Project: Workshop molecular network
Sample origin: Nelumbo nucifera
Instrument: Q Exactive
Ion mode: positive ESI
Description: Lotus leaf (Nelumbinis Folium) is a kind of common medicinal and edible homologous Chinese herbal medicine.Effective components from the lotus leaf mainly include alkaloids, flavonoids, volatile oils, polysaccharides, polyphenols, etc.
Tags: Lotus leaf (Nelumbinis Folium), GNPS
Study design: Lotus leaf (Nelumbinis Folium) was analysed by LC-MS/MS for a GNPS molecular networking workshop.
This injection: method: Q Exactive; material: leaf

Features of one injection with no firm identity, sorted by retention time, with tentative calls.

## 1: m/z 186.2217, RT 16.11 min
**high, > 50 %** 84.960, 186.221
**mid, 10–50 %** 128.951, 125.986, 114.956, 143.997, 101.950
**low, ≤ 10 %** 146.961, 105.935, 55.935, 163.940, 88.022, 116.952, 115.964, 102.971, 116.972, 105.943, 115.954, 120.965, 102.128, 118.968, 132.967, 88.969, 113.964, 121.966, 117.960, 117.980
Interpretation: Reads as inorganic or metal-containing ion.

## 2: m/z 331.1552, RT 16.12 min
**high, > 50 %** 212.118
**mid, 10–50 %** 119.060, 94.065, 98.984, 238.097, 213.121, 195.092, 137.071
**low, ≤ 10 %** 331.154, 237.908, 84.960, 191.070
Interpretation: Best ion formula, uncertain: C20H19N4O+. Likely class: Benzene and substituted derivatives.
Peak formulas, by exact mass: 94.065 C6H8N+; 119.060 C7H7N2+; 137.071 C7H9N2O+ (loss of C13H10N2); 195.092 C13H11N2+ (loss of C7H8N2O); 212.118 C13H14N3+ (loss of C7H5NO); 238.097 C14H12N3O+ (loss of C6H7N); 331.154 C20H19N4O+ (precursor)
Candidates for C20H18N4O [M+H]+, with the chance of each: 1-(N,N'-diphenylcarbamimidoyl)-3-phenylurea, O=C(NC(=Nc1ccccc1)Nc1ccccc1)Nc1ccccc1 0.34; not listed 0.66

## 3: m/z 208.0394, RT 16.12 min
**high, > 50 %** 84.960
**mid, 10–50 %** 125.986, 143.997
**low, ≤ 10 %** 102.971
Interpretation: Reads as inorganic or metal-containing ion.

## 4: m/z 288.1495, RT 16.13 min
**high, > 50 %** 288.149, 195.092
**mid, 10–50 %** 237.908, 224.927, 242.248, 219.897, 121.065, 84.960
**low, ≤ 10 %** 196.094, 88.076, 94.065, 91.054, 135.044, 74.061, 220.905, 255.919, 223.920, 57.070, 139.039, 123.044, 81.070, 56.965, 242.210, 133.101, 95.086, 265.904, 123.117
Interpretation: C19H18N3+; most likely C19H17N3 as [M+H]+. No structure assigned.

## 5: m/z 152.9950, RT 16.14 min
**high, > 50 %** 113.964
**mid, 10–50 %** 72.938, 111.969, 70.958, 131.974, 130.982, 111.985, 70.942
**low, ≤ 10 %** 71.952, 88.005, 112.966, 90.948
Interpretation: Reads as inorganic or metal-containing ion.

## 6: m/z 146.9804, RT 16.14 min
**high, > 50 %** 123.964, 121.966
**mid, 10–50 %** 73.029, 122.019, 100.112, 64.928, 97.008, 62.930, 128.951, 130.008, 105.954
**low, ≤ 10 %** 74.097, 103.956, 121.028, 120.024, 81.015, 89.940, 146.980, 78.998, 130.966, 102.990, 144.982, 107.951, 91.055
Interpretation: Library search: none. No confident formula.

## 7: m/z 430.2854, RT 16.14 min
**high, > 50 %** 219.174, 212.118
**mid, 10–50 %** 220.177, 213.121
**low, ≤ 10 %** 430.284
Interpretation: Best ion formula, uncertain: C28H36N3O+.
Peak formulas, by exact mass: 212.118 C13H14N3+; 219.174 C15H23O+; 430.284 C28H36N3O+ (precursor)
Candidates for C28H35N3O [M+H]+, with the chance of each: CC(C)(C)c1cc(CNC(=Nc2ccccc2)Nc2ccccc2)cc(C(C)(C)C)c1O (in silico) 0.13; not listed 0.87

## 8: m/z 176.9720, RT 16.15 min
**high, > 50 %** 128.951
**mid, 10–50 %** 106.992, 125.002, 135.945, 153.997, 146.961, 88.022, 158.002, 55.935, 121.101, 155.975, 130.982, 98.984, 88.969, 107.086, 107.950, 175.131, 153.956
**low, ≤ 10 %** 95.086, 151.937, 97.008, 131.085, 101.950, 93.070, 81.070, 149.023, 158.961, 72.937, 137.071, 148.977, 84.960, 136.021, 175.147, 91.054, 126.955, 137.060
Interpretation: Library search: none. No confident formula. Precursor loses CH2O to 146.961.

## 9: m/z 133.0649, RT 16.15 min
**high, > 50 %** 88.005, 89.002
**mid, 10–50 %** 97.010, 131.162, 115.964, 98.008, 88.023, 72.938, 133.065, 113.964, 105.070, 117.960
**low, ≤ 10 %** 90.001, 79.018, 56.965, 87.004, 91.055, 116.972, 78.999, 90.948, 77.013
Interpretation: Best ion formula, uncertain: C9H9O+. The call may need more than this one scan. Much of the strong signal is not assigned to this ion.

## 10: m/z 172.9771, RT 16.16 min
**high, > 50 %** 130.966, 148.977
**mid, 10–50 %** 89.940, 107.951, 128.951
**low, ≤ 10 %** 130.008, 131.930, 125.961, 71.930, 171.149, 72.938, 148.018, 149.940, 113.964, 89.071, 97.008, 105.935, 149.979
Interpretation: Reads as inorganic or metal-containing ion.

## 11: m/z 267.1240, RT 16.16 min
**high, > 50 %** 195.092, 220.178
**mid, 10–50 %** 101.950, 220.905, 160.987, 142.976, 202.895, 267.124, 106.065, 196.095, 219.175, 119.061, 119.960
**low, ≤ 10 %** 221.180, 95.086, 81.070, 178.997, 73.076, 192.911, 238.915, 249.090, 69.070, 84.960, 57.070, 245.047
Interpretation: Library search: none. No confident formula. By mass alone: 119.061 C7H7N2+, 106.065 C7H8N+, 95.086 C7H11+, 81.070 C6H9+, 73.076 C3H9N2+.

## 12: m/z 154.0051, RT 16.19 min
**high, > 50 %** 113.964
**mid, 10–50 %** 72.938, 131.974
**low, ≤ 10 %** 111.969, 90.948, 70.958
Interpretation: Reads as inorganic or metal-containing ion.

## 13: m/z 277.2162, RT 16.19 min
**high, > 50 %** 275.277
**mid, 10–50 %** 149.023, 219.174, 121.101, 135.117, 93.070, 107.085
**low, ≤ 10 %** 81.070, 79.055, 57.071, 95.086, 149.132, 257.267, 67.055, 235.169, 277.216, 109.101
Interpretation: Ion formula C18H29O2+; adduct and structure open. Much of the strong signal is not assigned to this ion.

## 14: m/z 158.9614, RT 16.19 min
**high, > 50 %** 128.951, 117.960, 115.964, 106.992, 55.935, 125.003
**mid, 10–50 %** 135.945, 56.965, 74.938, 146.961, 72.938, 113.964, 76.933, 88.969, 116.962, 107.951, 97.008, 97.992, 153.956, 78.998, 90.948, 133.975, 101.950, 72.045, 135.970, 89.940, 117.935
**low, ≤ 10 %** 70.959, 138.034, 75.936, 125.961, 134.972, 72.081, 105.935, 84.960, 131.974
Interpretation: Reads as inorganic or metal-containing ion.

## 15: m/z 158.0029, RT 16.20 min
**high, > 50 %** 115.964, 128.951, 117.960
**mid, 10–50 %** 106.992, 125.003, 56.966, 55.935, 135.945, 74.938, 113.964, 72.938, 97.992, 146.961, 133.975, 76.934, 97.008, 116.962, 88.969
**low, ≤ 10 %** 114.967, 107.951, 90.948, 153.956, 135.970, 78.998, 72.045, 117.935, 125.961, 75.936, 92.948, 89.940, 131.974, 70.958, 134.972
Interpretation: Reads as inorganic or metal-containing ion.

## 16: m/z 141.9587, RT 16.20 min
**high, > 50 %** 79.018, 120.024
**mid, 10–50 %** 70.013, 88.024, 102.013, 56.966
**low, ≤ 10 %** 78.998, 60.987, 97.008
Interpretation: Reads as inorganic or metal-containing ion. A better scan would help confirm this.
